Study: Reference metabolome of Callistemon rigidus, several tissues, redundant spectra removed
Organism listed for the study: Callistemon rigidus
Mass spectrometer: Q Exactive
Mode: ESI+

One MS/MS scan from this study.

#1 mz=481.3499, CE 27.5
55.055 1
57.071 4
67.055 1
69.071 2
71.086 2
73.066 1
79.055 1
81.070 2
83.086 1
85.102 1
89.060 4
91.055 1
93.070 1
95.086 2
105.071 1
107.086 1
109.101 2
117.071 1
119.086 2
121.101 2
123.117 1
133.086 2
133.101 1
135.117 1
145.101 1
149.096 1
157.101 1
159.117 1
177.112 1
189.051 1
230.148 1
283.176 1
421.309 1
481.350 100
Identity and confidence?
Small ions: 159.117 C12H15+, 157.101 C12H13+, 149.096 C10H13O+, 145.101 C11H13+, 135.117 C10H15+, 133.101 C10H13+, 133.086 C6H13O3+, 123.117 C9H15+, 121.101 C9H13+, 119.086 C9H11+, 109.101 C8H13+, 107.086 C8H11+, 105.071 C8H9+, 95.086 C7H11+, 93.070 C7H9+, 91.055 C7H7+, 89.060 C4H9O2+, 85.102 C6H13+, 83.086 C6H11+, 81.070 C6H9+, 79.055 C6H7+, 67.055 C5H7+. Often a marker: 133.086 (polyethylene glycol unit), 91.055 (benzyl or tropylium), 89.060 (polyethylene glycol unit); isomers are possible. No formula scored well. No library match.
